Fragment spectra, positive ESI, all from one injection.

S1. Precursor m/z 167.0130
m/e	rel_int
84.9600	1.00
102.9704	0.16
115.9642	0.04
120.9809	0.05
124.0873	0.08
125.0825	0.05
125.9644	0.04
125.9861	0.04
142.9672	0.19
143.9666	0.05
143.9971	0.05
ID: Likely inorganic or metal-containing ion. Elutes at 5.9 min.

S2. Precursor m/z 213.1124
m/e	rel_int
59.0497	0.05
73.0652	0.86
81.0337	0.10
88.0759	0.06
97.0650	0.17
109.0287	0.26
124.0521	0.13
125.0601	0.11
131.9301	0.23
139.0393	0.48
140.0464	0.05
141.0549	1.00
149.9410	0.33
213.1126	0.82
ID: Likely formula C11H16O4 ([M+H]+, ion C11H17O4+). Elutes at 5.9 min.
Annotated peaks: 59.0497 = C3H7O+ | 73.0652 = C4H9O+ | 81.0337 = C5H5O+ | 97.0650 = C6H9O+ | 109.0287 = C6H5O2+ | 124.0521 = C7H8O2+• | 125.0601 = C7H9O2+ loss of C4H8O2 | 139.0393 = C7H7O3+ loss of C4H10O | 141.0549 = C7H9O3+ loss of C4H8O | 213.1126 = C11H17O4+ (precursor)

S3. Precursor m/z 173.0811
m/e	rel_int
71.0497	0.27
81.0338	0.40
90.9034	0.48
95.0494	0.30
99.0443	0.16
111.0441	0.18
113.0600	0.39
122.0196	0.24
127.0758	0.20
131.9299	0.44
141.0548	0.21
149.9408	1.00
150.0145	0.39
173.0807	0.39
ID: Ion formula probably C8H13O4+. Elutes at 5.9 min.
Annotated peaks: 71.0497 = C4H7O+ | 81.0338 = C5H5O+ loss of C3H8O3 | 95.0494 = C6H7O+ loss of C2H6O3 | 99.0443 = C5H7O2+ loss of C3H6O2 | 111.0441 = C6H7O2+ loss of C2H6O2 | 113.0600 = C6H9O2+ loss of C2H4O2 | 127.0758 = C7H11O2+ loss of CH2O2 | 141.0548 = C7H9O3+ loss of CH4O | 173.0807 = C8H13O4+ (precursor)

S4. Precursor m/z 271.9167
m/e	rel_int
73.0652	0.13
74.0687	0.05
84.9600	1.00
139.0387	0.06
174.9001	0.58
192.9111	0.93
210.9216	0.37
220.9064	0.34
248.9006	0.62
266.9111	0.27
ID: Likely inorganic or metal-containing ion. Elutes at 5.9 min.

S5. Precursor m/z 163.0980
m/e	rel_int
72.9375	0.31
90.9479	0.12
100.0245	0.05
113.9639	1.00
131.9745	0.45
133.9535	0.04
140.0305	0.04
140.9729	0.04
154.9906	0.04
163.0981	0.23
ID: Ion formula probably C8H11N4+. This spectrum alone may not be enough to confirm it. Much of the strong signal is not assigned to this ion. Elutes at 5.9 min.

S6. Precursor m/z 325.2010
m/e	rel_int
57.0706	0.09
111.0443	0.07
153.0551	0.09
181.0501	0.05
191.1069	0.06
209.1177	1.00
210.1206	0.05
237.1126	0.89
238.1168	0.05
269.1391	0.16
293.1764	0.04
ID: Likely formula C18H28O5 ([M+H]+, ion C18H29O5+). Elutes at 6.0 min.
Annotated peaks: 57.0706 = C4H9+ | 111.0443 = C6H7O2+ | 153.0551 = C8H9O3+ | 181.0501 = C9H9O4+ | 191.1069 = C12H15O2+ | 209.1177 = C12H17O3+ | 237.1126 = C13H17O4+ loss of C5H12O | 269.1391 = C14H21O5+ loss of C4H8 | 293.1764 = C17H25O4+ loss of CH4O

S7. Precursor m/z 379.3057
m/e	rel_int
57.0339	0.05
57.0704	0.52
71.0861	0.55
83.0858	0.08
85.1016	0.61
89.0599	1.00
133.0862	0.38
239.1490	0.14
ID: Tentatively 2-[2-[2-[2-(2-decoxyethoxy)ethoxy]ethoxy]ethoxy]ethanol, CCCCCCCCCCOCCOCCOCCOCCOCCO or a related isomer (C20H42O6, [M+H]+). Class: Organooxygen compounds. Elutes at 6.0 min.
Annotated peaks: 57.0339 = C3H5O+ | 57.0704 = C4H9+ | 71.0861 = C5H11+ | 83.0858 = C6H11+ | 85.1016 = C6H13+ | 89.0599 = C4H9O2+ | 133.0862 = C6H13O3+ | 239.1490 = C10H23O6+
Ranked candidates for C20H42O6 [M+H]+: 2-[2-[2-[2-(2-decoxyethoxy)ethoxy]ethoxy]ethoxy]ethanol, CCCCCCCCCCOCCOCCOCCOCCOCCO, p=62% | CCCCCCC(C)CCOCCOCCOCCOCCOCCO, p=3% | none of these, p=35%

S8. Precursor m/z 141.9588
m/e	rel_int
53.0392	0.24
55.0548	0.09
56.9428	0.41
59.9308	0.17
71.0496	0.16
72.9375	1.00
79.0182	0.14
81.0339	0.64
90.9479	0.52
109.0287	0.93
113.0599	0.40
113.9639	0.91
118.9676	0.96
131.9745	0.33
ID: Likely inorganic or metal-containing ion. Elutes at 6.0 min.

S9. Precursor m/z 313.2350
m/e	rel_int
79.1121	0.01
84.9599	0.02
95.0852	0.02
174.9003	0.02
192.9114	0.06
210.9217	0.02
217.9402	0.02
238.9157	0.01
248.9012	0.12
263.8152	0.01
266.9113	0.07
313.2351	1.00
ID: Ion formula C16H34NaO4+; adduct and structure open. This ion alone may not settle the call. Elutes at 6.0 min.

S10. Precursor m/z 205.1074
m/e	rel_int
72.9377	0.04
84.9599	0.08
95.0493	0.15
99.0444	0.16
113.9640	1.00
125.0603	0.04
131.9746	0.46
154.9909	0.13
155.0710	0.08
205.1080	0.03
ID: Ion formula C9H17O5+; adduct and structure open. A better scan would help confirm this. Much of the strong signal is not assigned to this ion. Elutes at 6.1 min.

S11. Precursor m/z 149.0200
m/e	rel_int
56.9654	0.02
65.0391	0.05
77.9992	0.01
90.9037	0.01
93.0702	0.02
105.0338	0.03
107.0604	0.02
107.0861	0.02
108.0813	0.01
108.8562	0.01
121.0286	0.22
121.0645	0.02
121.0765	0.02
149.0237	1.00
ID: Small ions: 65.0391 C5H5+. Elutes at 6.1 min.

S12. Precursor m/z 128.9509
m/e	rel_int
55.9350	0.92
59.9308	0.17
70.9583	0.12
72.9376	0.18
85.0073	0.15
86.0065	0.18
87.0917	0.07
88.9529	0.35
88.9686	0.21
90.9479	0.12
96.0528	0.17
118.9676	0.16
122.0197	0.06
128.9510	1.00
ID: Likely inorganic or metal-containing ion. Elutes at 6.1 min.

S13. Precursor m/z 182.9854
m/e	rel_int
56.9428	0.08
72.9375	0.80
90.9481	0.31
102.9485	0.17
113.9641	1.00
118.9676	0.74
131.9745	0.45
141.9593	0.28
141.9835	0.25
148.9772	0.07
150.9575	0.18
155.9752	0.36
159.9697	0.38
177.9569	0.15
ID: Likely inorganic or metal-containing ion. Elutes at 6.1 min.

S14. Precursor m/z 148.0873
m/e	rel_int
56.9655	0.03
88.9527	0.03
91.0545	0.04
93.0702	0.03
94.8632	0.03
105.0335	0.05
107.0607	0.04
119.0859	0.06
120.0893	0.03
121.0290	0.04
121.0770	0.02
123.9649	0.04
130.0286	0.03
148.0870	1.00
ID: Ion formula C8H10N3+; adduct and structure open. A better scan would help confirm this. Elutes at 6.1 min.

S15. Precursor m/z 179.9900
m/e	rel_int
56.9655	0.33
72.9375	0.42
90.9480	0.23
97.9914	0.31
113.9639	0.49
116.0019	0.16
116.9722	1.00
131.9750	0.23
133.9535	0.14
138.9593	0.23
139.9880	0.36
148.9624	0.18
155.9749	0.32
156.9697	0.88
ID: Likely inorganic or metal-containing ion. Elutes at 6.2 min.

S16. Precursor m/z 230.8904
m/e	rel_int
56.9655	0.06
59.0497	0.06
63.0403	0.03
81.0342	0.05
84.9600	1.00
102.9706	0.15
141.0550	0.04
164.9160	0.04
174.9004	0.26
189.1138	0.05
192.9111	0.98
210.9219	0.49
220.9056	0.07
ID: Likely inorganic or metal-containing ion. Elutes at 6.2 min.

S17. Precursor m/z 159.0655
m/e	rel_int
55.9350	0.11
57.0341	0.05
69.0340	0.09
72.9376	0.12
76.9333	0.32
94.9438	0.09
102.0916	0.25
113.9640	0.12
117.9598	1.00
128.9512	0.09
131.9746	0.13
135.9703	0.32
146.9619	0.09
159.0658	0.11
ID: Ion formula C7H11O4+; adduct and structure open. A better scan would help confirm this. Much of the strong signal is not assigned to this ion. Elutes at 6.2 min.

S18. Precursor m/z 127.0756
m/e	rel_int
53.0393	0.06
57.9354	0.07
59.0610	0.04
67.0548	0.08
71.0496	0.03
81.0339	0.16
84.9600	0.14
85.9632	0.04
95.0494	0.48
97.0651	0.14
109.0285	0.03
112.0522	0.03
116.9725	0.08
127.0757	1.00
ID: Likely formula C7H10O2 ([M+H]+, ion C7H11O2+). Elutes at 6.2 min.
Annotated peaks: 53.0393 = C4H5+ loss of C3H6O2 | 67.0548 = C5H7+ loss of C2H4O2 | 71.0496 = C4H7O+ loss of C3H4O | 81.0339 = C5H5O+ loss of C2H6O | 95.0494 = C6H7O+ loss of CH4O | 97.0651 = C6H9O+ loss of CH2O | 127.0757 = C7H11O2+ (precursor)

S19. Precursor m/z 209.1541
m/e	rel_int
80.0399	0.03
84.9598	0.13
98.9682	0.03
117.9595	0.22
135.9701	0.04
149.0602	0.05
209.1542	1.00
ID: Likely inorganic or metal-containing ion. Elutes at 6.2 min.

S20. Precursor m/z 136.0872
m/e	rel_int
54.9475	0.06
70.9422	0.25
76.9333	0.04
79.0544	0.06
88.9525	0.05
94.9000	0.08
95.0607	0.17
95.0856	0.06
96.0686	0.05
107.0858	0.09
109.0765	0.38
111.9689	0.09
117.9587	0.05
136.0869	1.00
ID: Ion formula C7H10N3+; adduct and structure open. A better scan would help confirm this. Elutes at 6.2 min.

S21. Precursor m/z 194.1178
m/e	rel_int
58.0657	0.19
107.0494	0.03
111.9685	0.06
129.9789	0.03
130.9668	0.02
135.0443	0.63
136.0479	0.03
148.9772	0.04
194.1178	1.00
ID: Tentatively (4-carboxyphenyl)methyl-trimethylazanium, C[N+](C)(C)Cc1ccc(C(=O)O)cc1 (C11H16NO2, [M]+). Elutes at 6.2 min.
Annotated peaks: 58.0657 = C3H8N+ | 107.0494 = C7H7O+ loss of C4H9NO | 135.0443 = C8H7O2+ loss of C3H9N | 194.1178 = C11H16NO2+ (precursor)
Ranked candidates for C11H16NO2 [M]+: (4-carboxyphenyl)methyl-trimethylazanium, C[N+](C)(C)Cc1ccc(C(=O)O)cc1, p=58% | (3-carboxyphenyl)methyl-trimethylazanium, C[N+](C)(C)Cc1cccc(C(=O)O)c1, p=6% | none of these, p=36%

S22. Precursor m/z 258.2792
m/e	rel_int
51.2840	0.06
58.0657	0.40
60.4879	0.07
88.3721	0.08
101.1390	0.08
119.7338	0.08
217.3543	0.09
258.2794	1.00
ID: Ion formula probably C16H36NO+. A better scan would help confirm this. Elutes at 6.2 min.

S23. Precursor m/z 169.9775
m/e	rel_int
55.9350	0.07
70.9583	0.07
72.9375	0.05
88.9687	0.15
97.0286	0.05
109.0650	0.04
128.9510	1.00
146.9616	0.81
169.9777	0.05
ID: Likely inorganic or metal-containing ion. Elutes at 6.3 min.

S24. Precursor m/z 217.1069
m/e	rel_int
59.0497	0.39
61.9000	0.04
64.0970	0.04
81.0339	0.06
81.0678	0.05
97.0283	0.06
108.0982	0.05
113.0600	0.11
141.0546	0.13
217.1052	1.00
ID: Small ions: 113.0600 C6H9O2+, 97.0283 C5H5O2+, 81.0339 C5H5O+, 59.0497 C3H7O+. Elutes at 6.3 min.

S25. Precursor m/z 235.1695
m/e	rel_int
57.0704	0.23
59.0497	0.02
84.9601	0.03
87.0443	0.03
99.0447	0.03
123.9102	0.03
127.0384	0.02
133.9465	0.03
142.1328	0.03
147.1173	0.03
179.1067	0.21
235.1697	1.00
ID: [M+H]+ of C15H22O2, probably 3,5-Ditert-butyl-4-hydroxybenzaldehyde, CC(C)(C)c1cc(C=O)cc(C(C)(C)C)c1O. Elutes at 6.3 min.
Annotated peaks: 57.0704 = C4H9+ | 59.0497 = C3H7O+ | 87.0443 = C4H7O2+ | 99.0447 = C5H7O2+ | 147.1173 = C11H15+ loss of C4H8O2 | 179.1067 = C11H15O2+ loss of C4H8 | 235.1697 = C15H23O2+ (precursor)
Ranked candidates for C15H22O2 [M+H]+: 3,5-Ditert-butyl-4-hydroxybenzaldehyde, CC(C)(C)c1cc(C=O)cc(C(C)(C)C)c1O, p=76% | 3,5-Di-tert-butylsalicylaldehyde, CC(C)(C)c1cc(C=O)c(O)c(C(C)(C)C)c1, p=12% | none of these, p=12%

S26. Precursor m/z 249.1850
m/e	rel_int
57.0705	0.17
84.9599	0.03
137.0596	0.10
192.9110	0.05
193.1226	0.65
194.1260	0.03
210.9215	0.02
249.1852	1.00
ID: [M+H]+ of C16H24O2, probably 3',5'-Bis(tert-butyl)-4'-hydroxyacetophenone, CC(=O)c1cc(C(C)(C)C)c(O)c(C(C)(C)C)c1. Elutes at 6.3 min.
Annotated peaks: 57.0705 = C4H9+ | 137.0596 = C8H9O2+ | 193.1226 = C12H17O2+ loss of C4H8 | 249.1852 = C16H25O2+ (precursor)
Ranked candidates for C16H24O2 [M+H]+: 3',5'-Bis(tert-butyl)-4'-hydroxyacetophenone, CC(=O)c1cc(C(C)(C)C)c(O)c(C(C)(C)C)c1, p=75% | 1-(3,5-ditert-butyl-2-hydroxyphenyl)ethanone, CC(=O)c1cc(C(C)(C)C)cc(C(C)(C)C)c1O, p=3% | 7-tert-butyl-2,2,8-trimethyl-3,4-dihydrochromen-6-ol, Cc1c2c(cc(O)c1C(C)(C)C)CCC(C)(C)O2, p=3% | none of these, p=19%

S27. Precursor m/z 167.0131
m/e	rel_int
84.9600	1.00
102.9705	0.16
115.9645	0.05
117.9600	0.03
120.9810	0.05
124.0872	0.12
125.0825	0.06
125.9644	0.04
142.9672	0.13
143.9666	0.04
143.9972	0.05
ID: Likely inorganic or metal-containing ion. Elutes at 6.4 min.

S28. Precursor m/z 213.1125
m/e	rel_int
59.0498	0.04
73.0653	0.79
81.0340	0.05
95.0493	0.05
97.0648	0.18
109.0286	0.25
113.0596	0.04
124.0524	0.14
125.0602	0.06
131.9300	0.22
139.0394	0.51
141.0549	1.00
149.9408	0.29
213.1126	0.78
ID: Likely formula C11H16O4 ([M+H]+, ion C11H17O4+). Elutes at 6.4 min.
Annotated peaks: 59.0498 = C3H7O+ | 73.0653 = C4H9O+ | 81.0340 = C5H5O+ | 95.0493 = C6H7O+ | 97.0648 = C6H9O+ | 109.0286 = C6H5O2+ | 113.0596 = C6H9O2+ | 124.0524 = C7H8O2+• | 125.0602 = C7H9O2+ loss of C4H8O2 | 139.0394 = C7H7O3+ loss of C4H10O | 141.0549 = C7H9O3+ loss of C4H8O | 213.1126 = C11H17O4+ (precursor)

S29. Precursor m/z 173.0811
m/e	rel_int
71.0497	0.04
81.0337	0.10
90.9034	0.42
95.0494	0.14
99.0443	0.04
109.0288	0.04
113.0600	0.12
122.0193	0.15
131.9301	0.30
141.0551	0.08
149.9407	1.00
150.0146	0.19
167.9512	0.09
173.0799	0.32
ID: Ion formula C8H13O4+; adduct and structure open. A better scan would help confirm this. Much of the strong signal is not assigned to this ion. Elutes at 6.4 min.

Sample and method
Organism: Homo sapiens
Mass spectrometer: Q Exactive
Preparation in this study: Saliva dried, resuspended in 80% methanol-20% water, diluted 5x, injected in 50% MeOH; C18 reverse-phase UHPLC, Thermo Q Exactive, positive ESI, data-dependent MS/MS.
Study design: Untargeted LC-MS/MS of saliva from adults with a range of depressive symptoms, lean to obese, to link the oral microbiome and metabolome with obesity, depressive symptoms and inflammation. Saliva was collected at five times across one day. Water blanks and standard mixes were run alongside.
Extract: 80% methanol
Time: 10:00 h
Material: saliva
Data set: SEED - Saliva Dataset
Accession: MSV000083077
